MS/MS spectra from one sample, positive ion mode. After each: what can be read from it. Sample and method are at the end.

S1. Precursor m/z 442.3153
{440.329 / 34, 440.168 / 37, 426.238 / 46, 406.261 / 27, 389.266 / 76 <C24H37O4+ loss of 2 H2O + NH3>, 373.260 / 28, 372.261 / 183, 371.258 / 592 <C24H35O3+ loss of H9NO3>, 369.231 / 25, 354.247 / 201, 353.248 / 1000 <C24H33O2+ loss of H11NO4>, 335.242 / 53 <C17H35O6+ loss of C7H9N>, 107.068 / 28, 105.065 / 48}
-> Tentatively CC(CCC(=O)O)C1CCC2C3C(O)C(O)C4CC(O)CCC4(C)C3CC(O)C12C (C24H40O6, [M+NH4]+). Likely class: Steroids and steroid derivatives. Retention 724 s.
Candidates for C24H40O6 [M+NH4]+, with the chance of each: 0.65 CC(CCC(=O)O)C1CCC2C3C(O)C(O)C4CC(O)CCC4(C)C3CC(O)C12C; 0.04 CC(CCC(=O)O)C1CCC2C3C(O)CC4(O)CC(O)CCC4(C)C3CC(O)C12C; 0.03 2b-Hydroxycholate, CC(CCC(=O)O)C1CCC2C3C(O)CC4CC(O)C(O)CC4(C)C3CC(O)C12C; 0.28 something else

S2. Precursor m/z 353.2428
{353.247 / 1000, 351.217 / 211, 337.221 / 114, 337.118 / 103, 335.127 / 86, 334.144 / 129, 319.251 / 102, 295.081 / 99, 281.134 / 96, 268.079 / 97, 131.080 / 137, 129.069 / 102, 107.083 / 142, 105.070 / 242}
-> Neutral losses: H2S to 319.251. Low-mass fragments fit 131.080 C5H11N2O2+, 105.070 C8H9+. Retention 725 s.

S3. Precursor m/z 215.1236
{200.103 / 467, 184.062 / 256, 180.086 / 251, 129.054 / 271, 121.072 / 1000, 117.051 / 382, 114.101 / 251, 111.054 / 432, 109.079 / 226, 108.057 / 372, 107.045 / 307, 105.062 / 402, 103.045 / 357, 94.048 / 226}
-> Neutral losses: H2O + NH3 to 180.086. Retention 731 s.

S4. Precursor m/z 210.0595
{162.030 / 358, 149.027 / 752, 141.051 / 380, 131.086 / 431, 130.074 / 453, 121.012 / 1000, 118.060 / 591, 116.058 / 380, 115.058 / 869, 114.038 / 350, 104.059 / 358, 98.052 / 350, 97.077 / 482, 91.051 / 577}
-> Low-mass fragments fit 131.086 C10H11+. Retention 734 s.

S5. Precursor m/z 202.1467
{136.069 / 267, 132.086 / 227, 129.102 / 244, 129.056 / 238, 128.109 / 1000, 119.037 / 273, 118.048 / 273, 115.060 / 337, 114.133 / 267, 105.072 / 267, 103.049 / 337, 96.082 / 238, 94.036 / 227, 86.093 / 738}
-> Low-mass fragments fit 96.082 C6H10N+. Retention 742 s.

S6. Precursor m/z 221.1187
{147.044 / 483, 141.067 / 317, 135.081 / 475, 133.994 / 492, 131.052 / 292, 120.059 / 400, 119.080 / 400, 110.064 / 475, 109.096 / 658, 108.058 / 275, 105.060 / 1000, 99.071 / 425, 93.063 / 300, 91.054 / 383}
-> Low-mass fragments fit 91.054 C7H7+. Retention 750 s.

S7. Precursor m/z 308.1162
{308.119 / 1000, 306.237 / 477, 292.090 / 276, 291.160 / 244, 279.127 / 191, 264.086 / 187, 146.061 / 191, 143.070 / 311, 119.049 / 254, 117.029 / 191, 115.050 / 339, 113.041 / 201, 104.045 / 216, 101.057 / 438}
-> Neutral losses: C6H10O5 to 146.061. Retention 754 s.

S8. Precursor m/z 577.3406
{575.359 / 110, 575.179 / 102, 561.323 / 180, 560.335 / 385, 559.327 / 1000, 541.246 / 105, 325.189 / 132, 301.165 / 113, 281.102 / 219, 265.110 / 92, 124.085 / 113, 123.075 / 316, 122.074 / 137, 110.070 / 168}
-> Candidate ion formulas, none certain: C33H45N4O5+, score 0.09. Neutral losses: H2O to 559.327. Retention 756 s.

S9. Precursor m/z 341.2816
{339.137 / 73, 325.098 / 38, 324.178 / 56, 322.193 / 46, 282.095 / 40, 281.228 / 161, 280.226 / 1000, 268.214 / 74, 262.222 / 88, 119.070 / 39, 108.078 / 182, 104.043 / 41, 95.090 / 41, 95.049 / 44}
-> Candidate ion formulas, none certain: C19H37N2O3+, score 0.10. Retention 760 s.

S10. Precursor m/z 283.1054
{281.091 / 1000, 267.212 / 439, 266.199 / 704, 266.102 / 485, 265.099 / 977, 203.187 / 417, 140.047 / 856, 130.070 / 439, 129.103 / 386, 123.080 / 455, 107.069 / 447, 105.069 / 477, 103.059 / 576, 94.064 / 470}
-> Candidate ion formulas, none certain: C16H15N2O3+, score 0.25. Low-mass fragments fit 107.069 C4H11O3+. Retention 762 s.

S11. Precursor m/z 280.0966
{264.078 / 40, 264.018 / 40, 263.092 / 188, 262.085 / 1000 <C17H12NO2+ loss of H2O>, 178.073 / 16, 156.039 / 36, 144.042 / 43 <C9H6NO+ loss of C8H8O2>, 129.048 / 44, 128.050 / 112 <C9H6N+ loss of C8H8O3>, 121.025 / 15, 116.045 / 21, 110.027 / 23, 104.044 / 20, 103.062 / 19}
-> Best ion formula, uncertain: C17H14NO3+. Retention 764 s.

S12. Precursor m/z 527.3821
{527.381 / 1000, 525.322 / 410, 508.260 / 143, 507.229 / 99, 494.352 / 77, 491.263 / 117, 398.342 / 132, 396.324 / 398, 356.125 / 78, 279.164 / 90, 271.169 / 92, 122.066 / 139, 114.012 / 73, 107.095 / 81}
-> Unknown. Retention 771 s.

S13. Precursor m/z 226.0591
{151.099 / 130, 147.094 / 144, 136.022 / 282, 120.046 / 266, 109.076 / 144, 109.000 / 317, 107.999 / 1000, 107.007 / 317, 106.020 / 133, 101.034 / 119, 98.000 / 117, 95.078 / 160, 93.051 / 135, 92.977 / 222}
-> Unknown. Retention 774 s.

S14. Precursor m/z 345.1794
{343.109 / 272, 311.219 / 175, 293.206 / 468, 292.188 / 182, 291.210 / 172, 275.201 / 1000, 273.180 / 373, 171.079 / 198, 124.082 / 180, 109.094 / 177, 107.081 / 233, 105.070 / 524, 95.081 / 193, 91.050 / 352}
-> Unknown. Retention 803 s.

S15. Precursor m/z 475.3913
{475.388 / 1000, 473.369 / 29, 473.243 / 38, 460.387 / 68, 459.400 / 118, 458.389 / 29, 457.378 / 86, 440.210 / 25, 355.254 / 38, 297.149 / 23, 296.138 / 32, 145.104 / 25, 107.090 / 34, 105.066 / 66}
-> Neutral losses: H2O to 457.378. Retention 813 s.

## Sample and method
Species: Bacillus subtilis
Instrument: micrOTOF-Q II
Method: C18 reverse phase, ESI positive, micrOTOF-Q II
Material: bacterial culture extract
Extract: ethyl acetate
Medium: A1 liquid medium
Insecticidal activity class: C
Title: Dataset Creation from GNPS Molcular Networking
